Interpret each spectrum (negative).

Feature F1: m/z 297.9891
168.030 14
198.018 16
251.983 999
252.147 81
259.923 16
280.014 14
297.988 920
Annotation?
Neutral losses: CH2O2 to 251.983. Candidate ion formulas, none certain: C8H10ClNO7P- (70% of fragment height). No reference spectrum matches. CE 10.

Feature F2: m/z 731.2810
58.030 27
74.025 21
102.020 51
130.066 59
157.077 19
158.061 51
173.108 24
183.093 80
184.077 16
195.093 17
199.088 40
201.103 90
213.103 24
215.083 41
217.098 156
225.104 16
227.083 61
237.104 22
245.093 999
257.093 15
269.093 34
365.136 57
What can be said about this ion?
Low-mass fragments fit 130.066 C9H8N-, 102.020 C3H4NO3-. Candidate ion formulas, none certain: C39H43N2O12- (100% of fragment height). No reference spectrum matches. CE 40.

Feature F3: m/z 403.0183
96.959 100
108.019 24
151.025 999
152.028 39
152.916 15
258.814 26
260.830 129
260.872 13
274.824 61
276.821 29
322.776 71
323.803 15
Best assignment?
Candidate ion formulas, none certain: C16H11N4O5S2- (52% of fragment height). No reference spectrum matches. CE 50.

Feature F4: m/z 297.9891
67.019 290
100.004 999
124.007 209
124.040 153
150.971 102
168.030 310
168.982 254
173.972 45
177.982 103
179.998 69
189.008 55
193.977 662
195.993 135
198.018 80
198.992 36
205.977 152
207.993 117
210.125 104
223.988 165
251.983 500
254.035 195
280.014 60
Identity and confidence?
Neutral losses: CH2O2 to 251.983, C2H2O3 to 223.988. Low-mass fragments fit 100.004 C3H2NO3-. Candidate ion formulas, none certain: C8H10ClNO7P- (86% of fragment height). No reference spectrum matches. CE 40.

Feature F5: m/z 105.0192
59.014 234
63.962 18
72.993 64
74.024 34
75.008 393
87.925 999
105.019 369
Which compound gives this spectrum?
Best ion formula, uncertain: C3H5O4-. CE 30.

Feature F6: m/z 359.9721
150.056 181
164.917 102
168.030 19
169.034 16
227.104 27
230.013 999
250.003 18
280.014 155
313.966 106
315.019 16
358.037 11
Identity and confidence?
Neutral losses: CH2O2 to 313.966, SO3 to 280.014. Candidate ion formulas, none certain: C10H12Cl2NO7S- (88% of fragment height). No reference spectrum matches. CE 25.

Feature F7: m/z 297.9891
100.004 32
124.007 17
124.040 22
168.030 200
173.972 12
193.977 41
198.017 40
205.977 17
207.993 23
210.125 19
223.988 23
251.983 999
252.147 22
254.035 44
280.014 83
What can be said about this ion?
Neutral losses: CH2O2 to 251.983. Candidate ion formulas, none certain: C8H10ClNO7P- (78% of fragment height). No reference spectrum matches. CE 25.

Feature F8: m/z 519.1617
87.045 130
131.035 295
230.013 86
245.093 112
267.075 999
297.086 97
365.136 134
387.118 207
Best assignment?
Neutral losses: C5H8O4 to 387.118. Low-mass fragments fit 87.045 C4H7O2-. Candidate ion formulas, none certain: C17H32N2O14P- (100% of fragment height). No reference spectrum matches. CE 25.

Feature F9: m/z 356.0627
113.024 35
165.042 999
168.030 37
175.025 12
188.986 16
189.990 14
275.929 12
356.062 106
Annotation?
Best ion formula, uncertain: C12H13F3NO8-. This ion alone may not settle the call. Estimated probability 0.58. CE 15.
Peak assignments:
  165.042 C5H9O6-
  356.062 precursor

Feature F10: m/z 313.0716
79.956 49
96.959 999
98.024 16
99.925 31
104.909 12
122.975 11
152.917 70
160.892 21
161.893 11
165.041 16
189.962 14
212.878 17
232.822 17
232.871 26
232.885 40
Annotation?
Candidate ion formulas, none certain: C9H17N2O8S- (50% of fragment height). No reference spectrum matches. CE 50.

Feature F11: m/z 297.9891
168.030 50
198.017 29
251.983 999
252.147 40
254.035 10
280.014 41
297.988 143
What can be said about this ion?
Neutral losses: CH2O2 to 251.983. Candidate ion formulas, none certain: C8H10ClNO7P- (74% of fragment height). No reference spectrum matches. CE 15.

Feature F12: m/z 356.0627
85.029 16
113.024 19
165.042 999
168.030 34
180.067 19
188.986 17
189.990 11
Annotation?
Best ion formula, uncertain: C12H13F3NO8-. This ion alone may not settle the call. Estimated probability 0.54. CE 30.
Peak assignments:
  165.042 C5H9O6-

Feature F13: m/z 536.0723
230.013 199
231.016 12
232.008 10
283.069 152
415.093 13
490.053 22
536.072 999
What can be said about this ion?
Candidate ion formulas, none certain: C14H24N3O15P2- (100% of fragment height). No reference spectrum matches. CE 10.

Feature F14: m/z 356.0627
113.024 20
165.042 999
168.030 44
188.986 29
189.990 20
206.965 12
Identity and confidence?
Best ion formula, uncertain: C12H13F3NO8-. This ion alone may not settle the call. Estimated probability 0.51. CE 25.

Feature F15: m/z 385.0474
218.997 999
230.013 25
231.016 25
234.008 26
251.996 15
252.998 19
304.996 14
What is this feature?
Candidate ion formulas, none certain: C13H13N4O8S- (100% of fragment height). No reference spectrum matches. CE 15.

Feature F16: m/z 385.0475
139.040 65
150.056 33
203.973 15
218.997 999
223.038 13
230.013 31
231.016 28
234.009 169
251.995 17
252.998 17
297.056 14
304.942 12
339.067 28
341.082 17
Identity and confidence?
Candidate ion formulas, none certain: C13H13N4O8S- (87% of fragment height). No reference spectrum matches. CE 25.

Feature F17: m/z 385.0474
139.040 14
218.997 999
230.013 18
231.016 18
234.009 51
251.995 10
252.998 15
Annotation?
Candidate ion formulas, none certain: C13H13N4O8S- (100% of fragment height). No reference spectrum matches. CE 20.

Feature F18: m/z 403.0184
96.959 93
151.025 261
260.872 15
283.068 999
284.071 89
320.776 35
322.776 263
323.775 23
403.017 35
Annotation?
Candidate ion formulas, none certain: C16H11N4O5S2- (59% of fragment height). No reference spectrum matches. CE 25.

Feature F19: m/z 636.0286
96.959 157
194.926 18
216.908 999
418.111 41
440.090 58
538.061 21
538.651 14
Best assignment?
Likely inorganic or metal-containing ion. Estimated probability 0.80. CE 20.

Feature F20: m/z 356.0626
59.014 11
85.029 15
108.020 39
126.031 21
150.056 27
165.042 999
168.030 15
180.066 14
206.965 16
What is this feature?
Best ion formula, uncertain: C12H13F3NO8-. This ion alone may not settle the call. Estimated probability 0.67. CE 40.
Peak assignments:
  165.042 C5H9O6-

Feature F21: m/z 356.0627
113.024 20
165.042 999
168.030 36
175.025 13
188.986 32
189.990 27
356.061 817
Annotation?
Best ion formula, uncertain: C12H13F3NO8-. This ion alone may not settle the call. Estimated probability 0.51. CE 10.
Peak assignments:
  165.042 C5H9O6-
  356.061 precursor

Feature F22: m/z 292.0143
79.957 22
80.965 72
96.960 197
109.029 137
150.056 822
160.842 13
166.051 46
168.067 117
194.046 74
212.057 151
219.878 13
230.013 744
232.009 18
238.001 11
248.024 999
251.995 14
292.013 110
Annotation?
Neutral losses: CO2 to 248.024, SO3 to 212.057. Candidate ion formulas, none certain: C9H10NO8S- (96% of fragment height). Top candidate: [M-H]- of C9H11NO8S. If C9H10NO8S-: peaks explained: 248.024 C8H10NO6S-, 230.013 C8H8NO5S-, 212.057 C9H10NO5-, 194.046 C9H8NO4-, 168.067 C8H10NO3-, 166.051 C8H8NO3-, 150.056 C8H8NO2-, 109.029 C6H5O2-, 96.960 HO4S-, 80.965 HO3S-. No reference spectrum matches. CE 15.

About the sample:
Source given for the study: Homo sapiens
Dataset: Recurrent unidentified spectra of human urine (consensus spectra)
